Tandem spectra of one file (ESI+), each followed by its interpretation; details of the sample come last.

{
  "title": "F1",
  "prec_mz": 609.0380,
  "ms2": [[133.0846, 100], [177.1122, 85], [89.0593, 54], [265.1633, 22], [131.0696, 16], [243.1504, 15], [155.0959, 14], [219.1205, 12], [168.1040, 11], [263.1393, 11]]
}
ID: By mass alone: 89.0593 C4H9O2+. No formula scored well. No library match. Observed at 236 s.

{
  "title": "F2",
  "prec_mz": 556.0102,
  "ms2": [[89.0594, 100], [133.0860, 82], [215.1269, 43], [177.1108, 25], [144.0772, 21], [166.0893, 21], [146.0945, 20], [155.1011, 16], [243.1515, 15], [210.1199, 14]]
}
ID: By mass alone: 133.0860 C6H13O3+, 89.0594 C4H9O2+. No formula scored well. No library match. Observed at 232 s.

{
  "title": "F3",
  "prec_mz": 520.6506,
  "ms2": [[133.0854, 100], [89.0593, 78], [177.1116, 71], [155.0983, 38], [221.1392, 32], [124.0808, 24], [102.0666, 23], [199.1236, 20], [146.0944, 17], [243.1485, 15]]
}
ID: By mass alone: 89.0593 C4H9O2+. No formula scored well. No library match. Observed at 229 s.

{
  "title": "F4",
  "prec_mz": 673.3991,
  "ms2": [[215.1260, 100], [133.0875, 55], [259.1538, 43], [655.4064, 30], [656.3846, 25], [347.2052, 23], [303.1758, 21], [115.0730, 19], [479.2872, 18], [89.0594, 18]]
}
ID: Ion formula probably C31H61O15+. This scan alone may not settle the call. Observed at 237 s.

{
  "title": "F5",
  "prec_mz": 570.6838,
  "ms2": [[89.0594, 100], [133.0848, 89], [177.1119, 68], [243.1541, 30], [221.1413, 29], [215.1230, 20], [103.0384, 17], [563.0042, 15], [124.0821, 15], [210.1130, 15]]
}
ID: By mass alone: 103.0384 C4H7O3+, 89.0594 C4H9O2+. No formula scored well. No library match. Observed at 233 s.

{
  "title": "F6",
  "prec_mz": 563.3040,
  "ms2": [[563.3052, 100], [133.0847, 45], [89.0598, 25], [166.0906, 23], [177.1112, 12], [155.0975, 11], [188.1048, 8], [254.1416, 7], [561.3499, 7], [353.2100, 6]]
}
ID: Ion formula probably C27H47O12+. This scan alone may not settle the call. Estimated probability 0.79. Observed at 231 s.

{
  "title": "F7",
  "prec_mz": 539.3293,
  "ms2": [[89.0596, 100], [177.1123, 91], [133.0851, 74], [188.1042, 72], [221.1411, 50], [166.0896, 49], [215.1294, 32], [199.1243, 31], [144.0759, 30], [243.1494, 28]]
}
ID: By mass alone: 144.0759 C5H10N3O2+, 89.0596 C4H9O2+. No formula scored well. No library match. Observed at 229 s.

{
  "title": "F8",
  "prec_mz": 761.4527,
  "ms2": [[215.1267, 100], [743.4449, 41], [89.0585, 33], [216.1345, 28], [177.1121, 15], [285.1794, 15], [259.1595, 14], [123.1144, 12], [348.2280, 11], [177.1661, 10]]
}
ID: C35H69O17+; most likely C35H68O17 as [M+H]+. No structure assigned. This scan alone may not settle the call. Estimated probability 0.87. Observed at 241 s.
Structure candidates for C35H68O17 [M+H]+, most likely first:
O=C(O)CCCCCCCC(=O)OCCOCCOCCOCCOCCOCCOCCOCCOCCOCCOCCOCCOCCO (in silico): 0.15
not listed: 0.85

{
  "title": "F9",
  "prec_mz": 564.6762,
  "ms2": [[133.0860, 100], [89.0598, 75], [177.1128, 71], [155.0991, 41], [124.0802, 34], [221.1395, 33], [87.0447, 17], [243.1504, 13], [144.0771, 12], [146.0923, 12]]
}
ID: By mass alone: 133.0860 C6H13O3+, 89.0598 C4H9O2+, 87.0447 C4H7O2+. No formula scored well. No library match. Observed at 234 s.

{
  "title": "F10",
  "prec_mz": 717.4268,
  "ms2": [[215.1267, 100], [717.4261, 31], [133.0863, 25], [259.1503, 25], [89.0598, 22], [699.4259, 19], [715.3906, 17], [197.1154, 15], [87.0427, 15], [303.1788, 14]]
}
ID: C33H65O16+; most likely C33H64O16 as [M+H]+. No structure assigned. This scan alone may not settle the call. Estimated probability 0.89. Observed at 239 s.
Structure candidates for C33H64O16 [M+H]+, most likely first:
O=C(O)CCCCCCCC(=O)OCCOCCOCCOCCOCCOCCOCCOCCOCCOCCOCCOCCO (in silico): 0.07
O=C(CCCCCCCC(=O)OCCOCCOCCOCCOCCOCCO)OCCOCCOCCOCCOCCOCCO (in silico): 0.03
not listed: 0.90

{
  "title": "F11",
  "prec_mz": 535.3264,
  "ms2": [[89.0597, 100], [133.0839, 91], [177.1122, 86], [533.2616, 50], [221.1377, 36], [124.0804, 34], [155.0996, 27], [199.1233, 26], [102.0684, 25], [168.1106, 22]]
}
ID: Ion formula probably C30H47O8+. This scan alone may not settle the call. Some main peaks are unassigned, so the spectrum may be mixed. Observed at 230 s.

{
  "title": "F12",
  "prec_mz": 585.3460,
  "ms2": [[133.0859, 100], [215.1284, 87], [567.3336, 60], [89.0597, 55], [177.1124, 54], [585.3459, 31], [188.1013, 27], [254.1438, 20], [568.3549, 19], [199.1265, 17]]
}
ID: Mass differences fit H2O to 567.3336. C27H53O13+; most likely C27H52O13 as [M+H]+. No structure assigned. Estimated probability 0.73. Observed at 233 s.
Structure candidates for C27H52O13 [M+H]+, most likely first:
O=C(O)CCCCCCCC(=O)OCCOCCOCCOCCOCCOCCOCCOCCOCCO (in silico): 0.10
C#CCOCCOCCOCCOCCOCCOCCOCCOCCOCCOCCOCCOCCO: 0.06
not listed: 0.84

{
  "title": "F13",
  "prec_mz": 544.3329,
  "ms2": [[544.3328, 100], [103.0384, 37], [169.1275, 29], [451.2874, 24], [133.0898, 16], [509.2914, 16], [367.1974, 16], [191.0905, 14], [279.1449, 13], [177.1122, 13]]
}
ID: By mass alone: 103.0384 C4H7O3+. No formula scored well. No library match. Observed at 236 s.

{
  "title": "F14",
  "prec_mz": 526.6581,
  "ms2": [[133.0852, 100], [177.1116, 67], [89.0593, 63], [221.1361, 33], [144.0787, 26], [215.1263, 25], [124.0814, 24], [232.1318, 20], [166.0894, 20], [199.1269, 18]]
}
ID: By mass alone: 89.0593 C4H9O2+. No formula scored well. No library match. Observed at 229 s.

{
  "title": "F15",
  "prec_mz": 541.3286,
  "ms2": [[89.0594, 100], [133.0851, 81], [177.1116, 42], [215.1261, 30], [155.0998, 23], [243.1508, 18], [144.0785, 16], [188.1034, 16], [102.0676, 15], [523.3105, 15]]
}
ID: By mass alone: 89.0594 C4H9O2+. No formula scored well. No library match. Observed at 230 s.

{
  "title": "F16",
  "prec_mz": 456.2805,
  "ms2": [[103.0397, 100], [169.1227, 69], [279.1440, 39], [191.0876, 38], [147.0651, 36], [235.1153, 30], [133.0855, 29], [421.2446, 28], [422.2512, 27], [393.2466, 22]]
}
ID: Mass differences fit H2O + NH3 to 421.2446. C20H42NO10+; most likely C20H38O10 as [M+NH4]+. No structure assigned. This scan alone may not settle the call. Estimated probability 0.82. Observed at 229 s.

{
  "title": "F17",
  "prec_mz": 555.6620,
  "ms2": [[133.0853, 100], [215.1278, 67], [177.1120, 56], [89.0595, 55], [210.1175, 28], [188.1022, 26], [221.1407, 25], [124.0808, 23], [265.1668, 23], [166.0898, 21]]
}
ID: By mass alone: 89.0595 C4H9O2+. No formula scored well. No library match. Observed at 231 s.

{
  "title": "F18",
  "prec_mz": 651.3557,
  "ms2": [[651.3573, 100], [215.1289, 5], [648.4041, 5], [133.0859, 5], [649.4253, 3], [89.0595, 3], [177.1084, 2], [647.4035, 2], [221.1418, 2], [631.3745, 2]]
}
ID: Ion formula probably C29H56NaO14+. Another ion of the same compound would help confirm this. Observed at 235 s.

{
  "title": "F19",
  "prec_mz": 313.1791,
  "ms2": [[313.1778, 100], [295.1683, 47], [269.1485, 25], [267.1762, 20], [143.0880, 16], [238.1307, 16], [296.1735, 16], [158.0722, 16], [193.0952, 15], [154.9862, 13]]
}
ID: Mass differences fit H2O to 295.1683. C20H25O3+; most likely C20H24O3 as [M+H]+. No structure assigned. Observed at 242 s.

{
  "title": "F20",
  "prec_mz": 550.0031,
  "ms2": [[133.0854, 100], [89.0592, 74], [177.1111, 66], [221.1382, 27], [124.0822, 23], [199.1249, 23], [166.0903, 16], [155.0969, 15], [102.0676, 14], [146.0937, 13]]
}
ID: By mass alone: 89.0592 C4H9O2+. No formula scored well. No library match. Observed at 232 s.

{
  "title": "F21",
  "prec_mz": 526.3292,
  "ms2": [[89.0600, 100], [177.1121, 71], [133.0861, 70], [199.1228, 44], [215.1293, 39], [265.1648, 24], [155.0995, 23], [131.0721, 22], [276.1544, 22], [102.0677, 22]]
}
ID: By mass alone: 133.0861 C6H13O3+, 89.0600 C4H9O2+. No formula scored well. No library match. Observed at 230 s.

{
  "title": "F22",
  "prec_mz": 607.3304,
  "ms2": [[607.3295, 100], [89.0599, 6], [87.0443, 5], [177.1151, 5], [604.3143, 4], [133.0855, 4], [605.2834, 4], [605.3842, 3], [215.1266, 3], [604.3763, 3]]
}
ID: Ion formula probably C29H51O13+. This scan alone may not settle the call. Observed at 233 s.

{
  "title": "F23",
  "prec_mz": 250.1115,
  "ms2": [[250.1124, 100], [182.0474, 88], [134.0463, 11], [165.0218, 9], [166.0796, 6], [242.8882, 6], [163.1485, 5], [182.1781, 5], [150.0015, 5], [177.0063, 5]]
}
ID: Ion formula probably C11H16N5S+. This scan alone may not settle the call. Observed at 241 s.

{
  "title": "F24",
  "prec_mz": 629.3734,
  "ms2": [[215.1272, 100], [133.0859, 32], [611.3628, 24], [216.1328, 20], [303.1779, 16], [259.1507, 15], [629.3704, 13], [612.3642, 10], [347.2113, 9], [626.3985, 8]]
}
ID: Mass differences fit H2O to 611.3628. C29H57O14+; most likely C29H56O14 as [M+H]+. No structure assigned. This scan alone may not settle the call. Estimated probability 0.71. Observed at 235 s.
Structure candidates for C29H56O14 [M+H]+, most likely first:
C#CCOCCOCCOCCOCCOCCOCCOCCOCCOCCOCCOCCOCCOCCO: 0.35
not listed: 0.65

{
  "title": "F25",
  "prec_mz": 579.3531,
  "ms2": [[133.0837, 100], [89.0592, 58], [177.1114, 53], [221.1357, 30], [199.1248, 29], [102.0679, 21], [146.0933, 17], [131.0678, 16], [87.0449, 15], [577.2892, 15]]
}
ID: Ion formula probably C32H51O9+. This scan alone may not settle the call. Observed at 234 s.

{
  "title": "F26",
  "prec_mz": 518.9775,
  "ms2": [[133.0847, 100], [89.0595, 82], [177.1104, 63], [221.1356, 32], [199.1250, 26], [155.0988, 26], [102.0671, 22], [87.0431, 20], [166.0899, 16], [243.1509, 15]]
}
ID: By mass alone: 89.0595 C4H9O2+, 87.0431 C4H7O2+. No formula scored well. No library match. Observed at 228 s.

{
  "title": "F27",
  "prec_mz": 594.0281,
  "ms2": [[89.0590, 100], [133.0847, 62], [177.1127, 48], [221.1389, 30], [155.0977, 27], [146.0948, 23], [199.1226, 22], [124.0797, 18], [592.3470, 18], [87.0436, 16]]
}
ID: By mass alone: 89.0590 C4H9O2+, 87.0436 C4H7O2+. No formula scored well. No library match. Observed at 236 s.

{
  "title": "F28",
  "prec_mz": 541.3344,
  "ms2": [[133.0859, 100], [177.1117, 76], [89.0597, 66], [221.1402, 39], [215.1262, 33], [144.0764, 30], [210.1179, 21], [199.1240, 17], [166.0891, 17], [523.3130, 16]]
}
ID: By mass alone: 89.0597 C4H9O2+. No formula scored well. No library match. Observed at 231 s.

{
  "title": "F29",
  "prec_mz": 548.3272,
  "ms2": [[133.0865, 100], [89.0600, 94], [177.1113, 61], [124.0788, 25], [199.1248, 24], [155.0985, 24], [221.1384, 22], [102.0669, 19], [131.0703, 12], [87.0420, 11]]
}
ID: Tentatively O=C(O)CCOCCOCCOCCOCCOCCOCCOCCOCCOCCOCCO (C23H46O13, [M+NH4]+). This scan alone may not settle the call. Estimated probability 0.63. Observed at 231 s.
Structure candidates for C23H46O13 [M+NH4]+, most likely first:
O=C(O)CCOCCOCCOCCOCCOCCOCCOCCOCCOCCOCCO: 0.63
not listed: 0.37

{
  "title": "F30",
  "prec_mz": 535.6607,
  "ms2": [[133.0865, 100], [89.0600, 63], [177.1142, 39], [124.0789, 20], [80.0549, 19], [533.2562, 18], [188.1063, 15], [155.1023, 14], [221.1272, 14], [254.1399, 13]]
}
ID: By mass alone: 133.0865 C6H13O3+, 89.0600 C4H9O2+. No formula scored well. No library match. Observed at 231 s.

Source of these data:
Organism or sample type: Homo sapiens
Acquired on: maXis
Study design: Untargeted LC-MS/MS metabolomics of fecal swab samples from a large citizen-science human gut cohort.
Material: feces
Extract: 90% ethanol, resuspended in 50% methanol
Data set: AmericanGut3K dataset
Accession: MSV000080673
